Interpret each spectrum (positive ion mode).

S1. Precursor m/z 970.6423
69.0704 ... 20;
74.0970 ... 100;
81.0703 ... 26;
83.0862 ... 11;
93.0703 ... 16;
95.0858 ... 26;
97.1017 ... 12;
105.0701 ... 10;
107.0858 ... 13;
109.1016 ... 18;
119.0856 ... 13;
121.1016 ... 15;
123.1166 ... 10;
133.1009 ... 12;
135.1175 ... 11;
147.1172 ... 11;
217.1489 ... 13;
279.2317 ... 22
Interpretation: By mass alone: 123.1166 C9H15+, 119.0856 C9H11+, 109.1016 C8H13+, 107.0858 C8H11+, 105.0701 C8H9+, 97.1017 C7H13+, 95.0858 C7H11+, 93.0703 C7H9+, 81.0703 C6H9+. Observed at 633 s.

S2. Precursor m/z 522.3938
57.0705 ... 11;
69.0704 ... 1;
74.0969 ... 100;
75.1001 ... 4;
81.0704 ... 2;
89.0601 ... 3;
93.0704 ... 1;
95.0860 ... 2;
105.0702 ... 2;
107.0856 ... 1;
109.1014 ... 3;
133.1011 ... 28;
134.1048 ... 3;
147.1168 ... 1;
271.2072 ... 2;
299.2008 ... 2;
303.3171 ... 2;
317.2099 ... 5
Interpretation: Candidate ion formulas, none certain: C34H52NO3+ 0.84. Top candidate: [M+H]+ of C34H51NO3. If C34H52NO3+: peaks explained: 74.0969 C4H12N+, 57.0705 C4H9+. Observed at 632 s.

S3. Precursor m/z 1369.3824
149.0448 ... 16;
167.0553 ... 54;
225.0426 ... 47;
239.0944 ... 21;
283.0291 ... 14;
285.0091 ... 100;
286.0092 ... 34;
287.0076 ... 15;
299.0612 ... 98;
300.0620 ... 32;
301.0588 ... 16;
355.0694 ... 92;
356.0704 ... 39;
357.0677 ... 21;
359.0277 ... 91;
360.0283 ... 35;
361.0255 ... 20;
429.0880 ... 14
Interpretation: Reads as siloxane background ion. Observed at 661 s.

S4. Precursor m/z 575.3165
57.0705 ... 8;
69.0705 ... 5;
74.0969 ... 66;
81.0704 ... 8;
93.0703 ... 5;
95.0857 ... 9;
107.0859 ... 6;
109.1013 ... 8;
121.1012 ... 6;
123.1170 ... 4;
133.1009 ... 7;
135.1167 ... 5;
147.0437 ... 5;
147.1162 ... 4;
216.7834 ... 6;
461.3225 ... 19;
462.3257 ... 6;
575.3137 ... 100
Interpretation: Candidate ion formulas, none certain: C27H47N2O11+ 0.21. By mass alone: 123.1170 C9H15+, 109.1013 C8H13+, 107.0859 C8H11+, 95.0857 C7H11+, 93.0703 C7H9+, 81.0704 C6H9+, 74.0969 C4H12N+. Observed at 612 s.

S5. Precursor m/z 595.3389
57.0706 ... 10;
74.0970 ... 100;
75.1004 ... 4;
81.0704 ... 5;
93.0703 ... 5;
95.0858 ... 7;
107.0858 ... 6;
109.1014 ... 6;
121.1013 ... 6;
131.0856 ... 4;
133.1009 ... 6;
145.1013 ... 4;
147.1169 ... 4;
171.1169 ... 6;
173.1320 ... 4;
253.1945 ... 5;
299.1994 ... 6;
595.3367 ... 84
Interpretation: By mass alone: 109.1014 C8H13+, 107.0858 C8H11+, 95.0858 C7H11+. Observed at 618 s.

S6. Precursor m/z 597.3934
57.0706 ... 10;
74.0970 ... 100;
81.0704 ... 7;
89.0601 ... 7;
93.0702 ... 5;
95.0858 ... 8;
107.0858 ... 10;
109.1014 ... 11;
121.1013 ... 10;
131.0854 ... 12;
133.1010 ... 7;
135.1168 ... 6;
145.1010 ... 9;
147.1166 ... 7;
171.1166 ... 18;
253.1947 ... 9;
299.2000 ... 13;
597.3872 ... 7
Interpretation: Ion formula probably C40H53O4+. A better scan would help confirm this. Much of the strong signal is not assigned to this ion. Observed at 616 s.

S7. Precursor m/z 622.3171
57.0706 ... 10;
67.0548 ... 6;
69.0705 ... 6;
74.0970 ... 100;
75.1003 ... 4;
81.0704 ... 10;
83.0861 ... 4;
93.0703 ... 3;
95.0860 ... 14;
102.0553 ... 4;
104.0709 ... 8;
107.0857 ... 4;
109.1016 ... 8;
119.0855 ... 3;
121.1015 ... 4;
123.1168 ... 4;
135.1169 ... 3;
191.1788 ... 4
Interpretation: By mass alone: 109.1016 C8H13+, 104.0709 C4H10NO2+, 95.0860 C7H11+. Observed at 628 s.

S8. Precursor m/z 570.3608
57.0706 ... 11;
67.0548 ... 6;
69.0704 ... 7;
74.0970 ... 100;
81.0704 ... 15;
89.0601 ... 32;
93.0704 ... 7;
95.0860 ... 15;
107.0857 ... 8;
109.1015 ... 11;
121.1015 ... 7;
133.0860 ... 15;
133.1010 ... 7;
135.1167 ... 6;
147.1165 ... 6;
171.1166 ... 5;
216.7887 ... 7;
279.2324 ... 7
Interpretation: By mass alone: 109.1015 C8H13+, 107.0857 C8H11+, 95.0860 C7H11+, 93.0704 C7H9+, 89.0601 C4H9O2+, 69.0704 C5H9+. Commonly read as 89.0601 (polyethylene glycol unit), though other structures fit. Observed at 612 s.

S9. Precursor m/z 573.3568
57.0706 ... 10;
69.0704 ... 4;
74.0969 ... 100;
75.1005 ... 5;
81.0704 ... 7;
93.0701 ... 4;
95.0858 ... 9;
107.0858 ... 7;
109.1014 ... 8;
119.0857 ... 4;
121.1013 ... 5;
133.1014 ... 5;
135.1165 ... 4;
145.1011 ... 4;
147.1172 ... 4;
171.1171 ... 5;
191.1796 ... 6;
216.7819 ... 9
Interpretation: By mass alone: 109.1014 C8H13+, 107.0858 C8H11+, 95.0858 C7H11+. Observed at 619 s.

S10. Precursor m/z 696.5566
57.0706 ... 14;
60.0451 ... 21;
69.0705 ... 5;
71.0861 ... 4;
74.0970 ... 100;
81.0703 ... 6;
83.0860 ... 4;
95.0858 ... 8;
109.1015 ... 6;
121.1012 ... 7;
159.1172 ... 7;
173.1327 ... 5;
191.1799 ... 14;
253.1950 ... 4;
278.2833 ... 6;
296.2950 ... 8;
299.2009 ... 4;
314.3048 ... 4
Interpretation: By mass alone: 109.1015 C8H13+, 95.0858 C7H11+, 81.0703 C6H9+. Observed at 669 s.

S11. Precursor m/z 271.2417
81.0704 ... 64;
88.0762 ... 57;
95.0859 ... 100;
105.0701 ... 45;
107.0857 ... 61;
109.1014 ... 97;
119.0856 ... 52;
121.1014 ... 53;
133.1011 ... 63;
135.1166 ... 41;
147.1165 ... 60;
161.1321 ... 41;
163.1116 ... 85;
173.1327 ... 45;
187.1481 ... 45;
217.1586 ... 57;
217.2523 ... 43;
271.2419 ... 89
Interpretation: By mass alone: 161.1321 C12H17+, 119.0856 C9H11+, 109.1014 C8H13+, 107.0857 C8H11+, 105.0701 C8H9+, 95.0859 C7H11+. Observed at 615 s.

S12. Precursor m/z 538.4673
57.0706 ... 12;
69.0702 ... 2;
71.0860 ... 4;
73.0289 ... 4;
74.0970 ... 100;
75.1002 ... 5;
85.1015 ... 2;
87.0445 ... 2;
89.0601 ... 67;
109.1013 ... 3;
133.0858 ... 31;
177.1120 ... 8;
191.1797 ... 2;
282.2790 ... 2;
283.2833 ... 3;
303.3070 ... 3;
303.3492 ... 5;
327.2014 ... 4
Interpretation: Ion formula probably C29H64NO7+. Observed at 641 s.
Annotated peaks: 57.0706 C4H9+

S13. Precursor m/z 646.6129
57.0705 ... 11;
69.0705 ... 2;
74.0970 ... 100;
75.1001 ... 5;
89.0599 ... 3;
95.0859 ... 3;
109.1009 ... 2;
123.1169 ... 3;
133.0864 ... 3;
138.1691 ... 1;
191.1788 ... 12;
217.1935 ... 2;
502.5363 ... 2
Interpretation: Ion formula probably C42H80NO3+. Observed at 693 s.
Annotated peaks: 57.0705 C4H9+; 191.1788 C14H23+

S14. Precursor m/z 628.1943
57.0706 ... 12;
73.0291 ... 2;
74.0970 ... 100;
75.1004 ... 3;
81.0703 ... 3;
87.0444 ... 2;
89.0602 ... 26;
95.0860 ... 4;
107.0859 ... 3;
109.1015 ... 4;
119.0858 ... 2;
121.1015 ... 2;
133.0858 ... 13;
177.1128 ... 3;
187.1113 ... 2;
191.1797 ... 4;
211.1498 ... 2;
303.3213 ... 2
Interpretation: Reads as siloxane background ion. A better scan would help confirm this. Observed at 635 s.

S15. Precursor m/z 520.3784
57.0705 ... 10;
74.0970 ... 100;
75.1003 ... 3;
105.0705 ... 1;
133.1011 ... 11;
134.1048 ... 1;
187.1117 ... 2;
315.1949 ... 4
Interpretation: Ion formula probably C34H50NO3+. Another ion of the same compound would help confirm this. Observed at 626 s.
Annotated peaks: 57.0705 C4H9+; 74.0970 C4H12N+

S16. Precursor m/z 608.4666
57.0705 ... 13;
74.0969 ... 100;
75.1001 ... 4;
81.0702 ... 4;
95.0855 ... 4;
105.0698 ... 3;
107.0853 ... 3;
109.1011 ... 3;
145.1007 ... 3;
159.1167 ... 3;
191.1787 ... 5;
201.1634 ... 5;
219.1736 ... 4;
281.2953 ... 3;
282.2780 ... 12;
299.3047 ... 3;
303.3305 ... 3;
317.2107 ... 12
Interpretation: Ion formula probably C39H62NO4+. Observed at 645 s.
Annotated peaks: 57.0705 C4H9+; 95.0855 C7H11+; 191.1787 C14H23+; 201.1634 C15H21+; 317.2107 C20H29O3+

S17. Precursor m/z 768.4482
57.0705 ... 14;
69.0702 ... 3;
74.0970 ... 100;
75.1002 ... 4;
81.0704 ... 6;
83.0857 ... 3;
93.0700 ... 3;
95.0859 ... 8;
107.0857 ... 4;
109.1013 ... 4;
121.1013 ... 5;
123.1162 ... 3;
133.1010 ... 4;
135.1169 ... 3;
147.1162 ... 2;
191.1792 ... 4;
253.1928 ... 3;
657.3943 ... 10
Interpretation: By mass alone: 95.0859 C7H11+, 81.0704 C6H9+. Observed at 629 s.

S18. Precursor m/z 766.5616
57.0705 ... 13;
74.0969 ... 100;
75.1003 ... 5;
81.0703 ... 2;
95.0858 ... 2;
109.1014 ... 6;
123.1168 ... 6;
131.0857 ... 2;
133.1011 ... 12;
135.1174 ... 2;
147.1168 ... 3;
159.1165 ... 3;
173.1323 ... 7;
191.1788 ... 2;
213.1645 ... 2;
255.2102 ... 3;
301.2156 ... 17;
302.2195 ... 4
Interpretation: Ion formula probably C38H81NNaO12+. Another ion of the same compound would help confirm this. Observed at 633 s.
Annotated peaks: 57.0705 C4H9+; 74.0969 C4H12N+; 109.1014 C8H13+; 123.1168 C9H15+; 301.2156 C20H29O2+

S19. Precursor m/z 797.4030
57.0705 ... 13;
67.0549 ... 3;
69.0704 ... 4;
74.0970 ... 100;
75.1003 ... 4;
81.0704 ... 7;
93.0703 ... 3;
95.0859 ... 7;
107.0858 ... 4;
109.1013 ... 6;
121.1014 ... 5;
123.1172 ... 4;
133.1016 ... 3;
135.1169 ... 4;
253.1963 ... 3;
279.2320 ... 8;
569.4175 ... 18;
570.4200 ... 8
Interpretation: By mass alone: 109.1013 C8H13+, 95.0859 C7H11+, 81.0704 C6H9+. Observed at 625 s.

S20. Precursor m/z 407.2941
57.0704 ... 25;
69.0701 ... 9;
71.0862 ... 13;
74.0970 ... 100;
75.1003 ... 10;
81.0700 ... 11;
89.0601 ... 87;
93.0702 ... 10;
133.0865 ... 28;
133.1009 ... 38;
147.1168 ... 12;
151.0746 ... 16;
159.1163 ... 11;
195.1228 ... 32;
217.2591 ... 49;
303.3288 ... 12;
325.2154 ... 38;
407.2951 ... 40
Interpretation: Ion formula probably C28H39O2+. This spectrum alone may not be enough to confirm it. Observed at 637 s.
Annotated peaks: 57.0704 C4H9+; 69.0701 C5H9+; 71.0862 C5H11+; 81.0700 C6H9+; 93.0702 C7H9+; 151.0746 C9H11O2+; 325.2154 C22H29O2+ (loss of C6H10); 407.2951 precursor

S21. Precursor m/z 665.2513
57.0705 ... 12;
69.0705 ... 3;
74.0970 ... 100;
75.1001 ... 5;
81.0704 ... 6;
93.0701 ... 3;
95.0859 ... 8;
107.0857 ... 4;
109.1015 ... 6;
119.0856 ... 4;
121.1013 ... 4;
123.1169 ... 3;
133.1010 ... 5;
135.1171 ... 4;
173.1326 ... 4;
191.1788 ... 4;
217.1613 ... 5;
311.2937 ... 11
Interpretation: By mass alone: 109.1015 C8H13+, 95.0859 C7H11+, 81.0704 C6H9+. Observed at 621 s.

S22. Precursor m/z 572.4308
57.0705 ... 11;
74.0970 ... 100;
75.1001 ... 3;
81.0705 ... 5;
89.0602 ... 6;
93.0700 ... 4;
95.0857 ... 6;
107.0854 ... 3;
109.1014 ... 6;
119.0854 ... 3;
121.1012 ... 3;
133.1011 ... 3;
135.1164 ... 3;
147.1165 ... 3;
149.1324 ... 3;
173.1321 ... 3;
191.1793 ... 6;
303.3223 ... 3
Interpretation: Ion formula probably C35H58NO5+. Another ion of the same compound would help confirm this. Observed at 629 s.
Annotated peaks: 57.0705 C4H9+; 74.0970 C4H12N+; 81.0705 C6H9+; 95.0857 C7H11+; 109.1014 C8H13+; 191.1793 C14H23+

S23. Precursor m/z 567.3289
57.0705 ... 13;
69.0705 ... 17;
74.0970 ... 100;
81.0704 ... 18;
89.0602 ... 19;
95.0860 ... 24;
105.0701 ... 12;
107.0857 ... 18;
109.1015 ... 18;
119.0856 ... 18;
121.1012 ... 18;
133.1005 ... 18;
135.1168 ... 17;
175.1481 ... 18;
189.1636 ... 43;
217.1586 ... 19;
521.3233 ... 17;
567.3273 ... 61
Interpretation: Ion formula probably C32H48NaO7+. Another ion of the same compound would help confirm this. Observed at 614 s.
Annotated peaks: 57.0705 C4H9+; 69.0705 C5H9+; 81.0704 C6H9+; 95.0860 C7H11+; 105.0701 C8H9+; 107.0857 C8H11+; 109.1015 C8H13+; 119.0856 C9H11+; 175.1481 C13H19+; 189.1636 C14H21+; 217.1586 C15H21O+; 521.3233 C31H46NaO5+ (loss of CH2O2); 567.3273 precursor

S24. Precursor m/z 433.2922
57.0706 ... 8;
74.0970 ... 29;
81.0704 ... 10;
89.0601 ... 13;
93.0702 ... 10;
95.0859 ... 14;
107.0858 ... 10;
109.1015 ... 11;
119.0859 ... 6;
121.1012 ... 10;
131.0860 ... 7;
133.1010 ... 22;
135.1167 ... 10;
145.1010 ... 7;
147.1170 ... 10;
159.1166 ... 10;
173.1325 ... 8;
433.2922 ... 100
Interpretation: By mass alone: 119.0859 C9H11+, 109.1015 C8H13+, 107.0858 C8H11+, 95.0859 C7H11+, 93.0702 C7H9+, 89.0601 C4H9O2+. Commonly read as 89.0601 (polyethylene glycol unit), though other structures fit. Observed at 614 s.

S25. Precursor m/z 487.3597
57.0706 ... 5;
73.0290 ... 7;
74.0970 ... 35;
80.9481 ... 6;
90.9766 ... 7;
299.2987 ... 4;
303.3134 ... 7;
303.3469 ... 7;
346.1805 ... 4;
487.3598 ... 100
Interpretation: The ion is C25H52NaO7+. Another ion of the same compound would help confirm this. Observed at 659 s.

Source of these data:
Source given for the study: environmental samples
Mass spectrometer: Q Exactive HF
Study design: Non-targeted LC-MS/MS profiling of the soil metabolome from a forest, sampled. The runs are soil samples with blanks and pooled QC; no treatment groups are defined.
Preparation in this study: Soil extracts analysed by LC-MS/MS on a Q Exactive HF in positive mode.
Sample metadata: setting: forest; method: positive mode LC-MS/MS, Q Exactive HF; material: forest soil
Title: Tuebingen Forest Soil Meta-Metabolome
Accession: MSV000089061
